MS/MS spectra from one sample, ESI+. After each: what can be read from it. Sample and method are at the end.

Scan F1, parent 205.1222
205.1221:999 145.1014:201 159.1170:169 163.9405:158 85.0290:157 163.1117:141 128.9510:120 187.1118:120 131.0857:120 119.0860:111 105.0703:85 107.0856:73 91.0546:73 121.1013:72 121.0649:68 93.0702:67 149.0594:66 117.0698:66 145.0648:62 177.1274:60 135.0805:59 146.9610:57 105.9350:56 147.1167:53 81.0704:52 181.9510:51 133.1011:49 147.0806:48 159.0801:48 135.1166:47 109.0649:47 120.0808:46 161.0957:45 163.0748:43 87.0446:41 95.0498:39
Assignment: Neutral losses: H2O to 187.1118, C2H2O to 163.1117, CH2O2 to 159.1170, C2H4O2 to 145.1014. Fragments with one fitting formula: 163.1117 C11H15O+, 159.1170 C12H15+, 147.1167 C11H15+, 145.1014 C11H13+, 135.1166 C10H15+, 135.0805 C9H11O+, 133.1011 C10H13+, 131.0857 C10H11+, 121.1013 C9H13+, 121.0649 C8H9O+, 119.0860 C9H11+, 117.0698 C9H9+, 109.0649 C7H9O+, 107.0856 C8H11+, 105.0703 C8H9+, 95.0498 C6H7O+, 93.0702 C7H9+, 91.0546 C7H7+, 87.0446 C4H7O2+, 85.0290 C4H5O2+, 81.0704 C6H9+. Commonly read as 91.0546 (benzyl or tropylium), though other structures fit. It comes off at 864 s.

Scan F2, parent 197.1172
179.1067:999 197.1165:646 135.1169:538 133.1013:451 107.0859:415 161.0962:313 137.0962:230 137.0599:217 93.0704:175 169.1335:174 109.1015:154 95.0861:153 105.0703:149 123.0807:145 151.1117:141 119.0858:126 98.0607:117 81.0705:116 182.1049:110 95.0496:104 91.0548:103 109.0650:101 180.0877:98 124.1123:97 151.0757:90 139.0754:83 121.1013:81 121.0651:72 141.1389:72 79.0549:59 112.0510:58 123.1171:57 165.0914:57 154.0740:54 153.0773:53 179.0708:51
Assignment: Tentatively Loliolide, CC1(C)CC(O)CC2(C)OC(=O)C=C12 (C11H16O3, [M+H]+). Class: Benzofurans. (p = 0.55). It comes off at 871 s.
Structure candidates for C11H16O3 [M+H]+, most likely first: Loliolide, CC1(C)CC(O)CC2(C)OC(=O)C=C12 55%; other 45%
Peaks: 197.1165: precursor; 179.1067: C11H15O2+; 165.0914: C10H13O2+; 161.0962: C11H13O+; 151.1117: C10H15O+; 151.0757: C9H11O2+; 139.0754: C8H11O2+; 137.0962: C9H13O+; 137.0599: C8H9O2+; 135.1169: C10H15+; 133.1013: C10H13+; 123.1171: C9H15+; 123.0807: C8H11O+; 121.1013: C9H13+; 121.0651: C8H9O+; 119.0858: C9H11+; 109.1015: C8H13+; 109.0650: C7H9O+; 107.0859: C8H11+; 105.0703: C8H9+; 95.0861: C7H11+; 95.0496: C6H7O+; 93.0704: C7H9+; 91.0548: C7H7+; 81.0705: C6H9+; 79.0549: C6H7+

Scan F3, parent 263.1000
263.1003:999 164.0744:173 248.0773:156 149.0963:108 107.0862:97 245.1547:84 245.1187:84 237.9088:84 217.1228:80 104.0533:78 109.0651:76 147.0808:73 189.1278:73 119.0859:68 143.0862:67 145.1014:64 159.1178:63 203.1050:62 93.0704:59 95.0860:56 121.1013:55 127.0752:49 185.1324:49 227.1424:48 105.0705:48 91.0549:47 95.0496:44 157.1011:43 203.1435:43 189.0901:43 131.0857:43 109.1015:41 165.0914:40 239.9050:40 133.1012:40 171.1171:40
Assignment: Composition C11H16N2NaO4+; not identified further. Another ion of the same compound would help confirm this. It comes off at 865 s.

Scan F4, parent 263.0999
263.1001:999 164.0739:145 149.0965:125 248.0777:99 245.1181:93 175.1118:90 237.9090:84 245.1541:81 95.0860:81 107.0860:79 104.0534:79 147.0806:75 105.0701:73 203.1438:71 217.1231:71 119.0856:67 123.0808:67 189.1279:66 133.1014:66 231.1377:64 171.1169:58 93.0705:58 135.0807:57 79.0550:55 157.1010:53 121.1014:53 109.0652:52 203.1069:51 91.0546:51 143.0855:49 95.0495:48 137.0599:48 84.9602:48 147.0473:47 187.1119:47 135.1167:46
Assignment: Likely formula C11H16N2O4 ([M+Na]+, ion C11H16N2NaO4+). Another ion of the same compound would help confirm this. (p = 0.93). It comes off at 871 s.
Peaks: 263.1001: precursor; 248.0777: C10H13N2NaO4+•; 149.0965: C10H13O+; 147.0806: C10H11O+; 143.0855: C11H11+; 137.0599: C8H9O2+; 135.1167: C10H15+; 135.0807: C9H11O+; 133.1014: C10H13+; 123.0808: C8H11O+; 121.1014: C9H13+; 119.0856: C9H11+; 109.0652: C7H9O+; 107.0860: C8H11+; 105.0701: C8H9+; 95.0860: C7H11+; 95.0495: C6H7O+; 93.0705: C7H9+; 91.0546: C7H7+; 79.0550: C6H7+

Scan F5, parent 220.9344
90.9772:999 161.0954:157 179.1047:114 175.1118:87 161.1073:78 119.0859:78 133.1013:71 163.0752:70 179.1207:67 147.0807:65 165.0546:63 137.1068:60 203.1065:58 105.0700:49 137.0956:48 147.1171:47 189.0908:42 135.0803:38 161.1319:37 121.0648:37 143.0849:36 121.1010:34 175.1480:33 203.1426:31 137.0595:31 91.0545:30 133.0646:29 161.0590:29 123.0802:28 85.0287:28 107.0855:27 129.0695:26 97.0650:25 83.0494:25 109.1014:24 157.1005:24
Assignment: Not annotated. It comes off at 864 s.

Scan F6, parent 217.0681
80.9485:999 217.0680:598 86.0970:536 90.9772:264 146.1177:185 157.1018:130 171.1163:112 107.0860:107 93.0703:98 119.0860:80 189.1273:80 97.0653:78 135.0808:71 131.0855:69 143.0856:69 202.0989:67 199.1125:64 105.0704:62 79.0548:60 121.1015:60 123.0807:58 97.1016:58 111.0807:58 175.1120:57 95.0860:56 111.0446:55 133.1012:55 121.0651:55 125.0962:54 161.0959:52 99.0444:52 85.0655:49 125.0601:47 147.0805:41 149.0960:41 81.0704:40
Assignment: Fragments with one fitting formula: 157.1018 C12H13+, 143.0856 C11H11+, 131.0855 C10H11+, 119.0860 C9H11+, 105.0704 C8H9+, 93.0703 C7H9+, 79.0548 C6H7+. It comes off at 864 s.

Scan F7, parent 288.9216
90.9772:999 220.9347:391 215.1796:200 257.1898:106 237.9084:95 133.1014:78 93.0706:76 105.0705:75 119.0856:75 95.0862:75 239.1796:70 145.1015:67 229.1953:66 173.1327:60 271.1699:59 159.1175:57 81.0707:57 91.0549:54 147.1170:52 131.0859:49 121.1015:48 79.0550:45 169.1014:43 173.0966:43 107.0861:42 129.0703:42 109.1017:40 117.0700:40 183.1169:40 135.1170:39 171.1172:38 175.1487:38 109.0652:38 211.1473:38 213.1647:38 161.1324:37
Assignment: Likely inorganic or metal-containing ion. A better scan would help confirm this. (p = 0.77). It comes off at 869 s.

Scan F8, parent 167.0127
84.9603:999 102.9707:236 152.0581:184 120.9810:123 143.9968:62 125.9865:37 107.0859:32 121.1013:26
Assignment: Likely inorganic or metal-containing ion. (p = 0.80). It comes off at 867 s.

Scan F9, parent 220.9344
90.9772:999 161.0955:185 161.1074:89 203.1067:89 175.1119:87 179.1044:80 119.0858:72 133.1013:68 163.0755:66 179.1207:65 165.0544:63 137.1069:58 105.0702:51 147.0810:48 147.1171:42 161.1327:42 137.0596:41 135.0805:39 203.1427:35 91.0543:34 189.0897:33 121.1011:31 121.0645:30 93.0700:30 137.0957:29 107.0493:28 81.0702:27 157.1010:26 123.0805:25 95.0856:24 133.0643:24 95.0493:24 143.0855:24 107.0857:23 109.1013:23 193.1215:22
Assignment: No confident match or formula. It comes off at 871 s.

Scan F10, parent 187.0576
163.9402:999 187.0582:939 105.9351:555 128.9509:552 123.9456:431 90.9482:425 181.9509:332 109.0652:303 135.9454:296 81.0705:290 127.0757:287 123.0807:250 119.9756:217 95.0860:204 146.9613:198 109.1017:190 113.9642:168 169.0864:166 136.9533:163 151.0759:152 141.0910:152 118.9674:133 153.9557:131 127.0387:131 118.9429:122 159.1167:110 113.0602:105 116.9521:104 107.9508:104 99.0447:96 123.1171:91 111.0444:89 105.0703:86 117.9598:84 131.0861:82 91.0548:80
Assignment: Best ion formula, uncertain: C6H12NaO5+. The call may need more than this one scan. Much of the strong signal is not assigned to this ion. It comes off at 866 s.

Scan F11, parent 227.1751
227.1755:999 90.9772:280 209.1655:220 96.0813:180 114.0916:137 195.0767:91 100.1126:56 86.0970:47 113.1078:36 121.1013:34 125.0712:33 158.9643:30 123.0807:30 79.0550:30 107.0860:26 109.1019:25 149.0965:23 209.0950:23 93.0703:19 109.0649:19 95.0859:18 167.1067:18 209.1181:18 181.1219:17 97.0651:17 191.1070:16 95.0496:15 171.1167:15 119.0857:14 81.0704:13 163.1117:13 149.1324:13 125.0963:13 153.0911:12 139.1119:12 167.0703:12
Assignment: Best ion formula, uncertain: C12H23N2O2+. (p = 0.62). It comes off at 867 s.
Peaks: 227.1755: precursor; 209.1655: C12H21N2O+; 181.1219: C11H17O2+; 167.1067: C10H15O2+; 163.1117: C11H15O+; 153.0911: C9H13O2+; 149.1324: C11H17+; 149.0965: C10H13O+; 139.1119: C9H15O+; 125.0963: C8H13O+; 125.0712: C6H9N2O+; 123.0807: C8H11O+; 121.1013: C9H13+; 119.0857: C9H11+; 114.0916: C6H12NO+; 113.1078: C6H13N2+; 109.1019: C8H13+; 109.0649: C7H9O+; 107.0860: C8H11+; 100.1126: C6H14N+; 97.0651: C6H9O+; 96.0813: C6H10N+; 95.0859: C7H11+; 95.0496: C6H7O+; 93.0703: C7H9+; 86.0970: C5H12N+; 81.0704: C6H9+; 79.0550: C6H7+

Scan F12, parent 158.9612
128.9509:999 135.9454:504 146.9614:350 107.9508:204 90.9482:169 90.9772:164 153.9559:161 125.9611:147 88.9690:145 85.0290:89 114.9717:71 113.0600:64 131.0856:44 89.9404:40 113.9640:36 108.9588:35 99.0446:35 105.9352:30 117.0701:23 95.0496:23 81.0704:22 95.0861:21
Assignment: Likely inorganic or metal-containing ion. (p = 0.80). It comes off at 870 s.

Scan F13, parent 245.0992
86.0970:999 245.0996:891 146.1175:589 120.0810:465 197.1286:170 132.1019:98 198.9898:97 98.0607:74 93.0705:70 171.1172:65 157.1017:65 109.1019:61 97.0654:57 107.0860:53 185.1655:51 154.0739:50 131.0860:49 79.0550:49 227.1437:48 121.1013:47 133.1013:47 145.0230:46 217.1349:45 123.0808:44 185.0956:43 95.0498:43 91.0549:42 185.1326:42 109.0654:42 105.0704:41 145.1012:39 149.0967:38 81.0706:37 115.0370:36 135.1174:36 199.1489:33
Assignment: Fragments with one fitting formula: 171.1172 C13H15+, 157.1017 C12H13+, 107.0860 C8H11+, 93.0705 C7H9+. It comes off at 869 s.

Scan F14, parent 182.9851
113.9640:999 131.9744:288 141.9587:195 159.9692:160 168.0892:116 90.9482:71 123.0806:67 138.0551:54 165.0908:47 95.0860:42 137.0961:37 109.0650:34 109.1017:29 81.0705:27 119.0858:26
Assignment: Probably not a sample metabolite as such: iron adduct ion, FeC5H7N2O2+. A better scan would help confirm this. (p = 0.92). It comes off at 866 s.

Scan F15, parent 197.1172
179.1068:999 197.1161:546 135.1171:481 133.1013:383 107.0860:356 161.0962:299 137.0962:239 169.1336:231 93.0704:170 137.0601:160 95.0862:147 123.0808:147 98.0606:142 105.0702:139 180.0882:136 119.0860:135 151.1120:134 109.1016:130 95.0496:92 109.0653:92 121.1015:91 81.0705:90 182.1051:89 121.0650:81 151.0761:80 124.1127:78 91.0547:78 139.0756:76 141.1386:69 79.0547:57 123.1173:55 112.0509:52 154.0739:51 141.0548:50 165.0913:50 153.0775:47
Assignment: Tentatively Loliolide, CC1(C)CC(O)CC2(C)OC(=O)C=C12 (C11H16O3, [M+H]+). Class: Benzofurans. (p = 0.55). It comes off at 866 s.
Structure candidates for C11H16O3 [M+H]+, most likely first: Loliolide, CC1(C)CC(O)CC2(C)OC(=O)C=C12 55%; other 45%
Peaks: 197.1161: precursor; 179.1068: C11H15O2+; 165.0913: C10H13O2+; 161.0962: C11H13O+; 151.1120: C10H15O+; 151.0761: C9H11O2+; 141.0548: C7H9O3+; 139.0756: C8H11O2+; 137.0962: C9H13O+; 137.0601: C8H9O2+; 135.1171: C10H15+; 133.1013: C10H13+; 123.1173: C9H15+; 123.0808: C8H11O+; 121.1015: C9H13+; 121.0650: C8H9O+; 119.0860: C9H11+; 109.1016: C8H13+; 109.0653: C7H9O+; 107.0860: C8H11+; 105.0702: C8H9+; 95.0862: C7H11+; 95.0496: C6H7O+; 93.0704: C7H9+; 91.0547: C7H7+; 81.0705: C6H9+; 79.0547: C6H7+

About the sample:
Source given for the study: Lingulodinium
Acquired on: Q Exactive
Run details: method: positive mode; setting: coastal pier, red tide bloom; material: seawater dissolved organic matter (PPL extracted)
Dataset: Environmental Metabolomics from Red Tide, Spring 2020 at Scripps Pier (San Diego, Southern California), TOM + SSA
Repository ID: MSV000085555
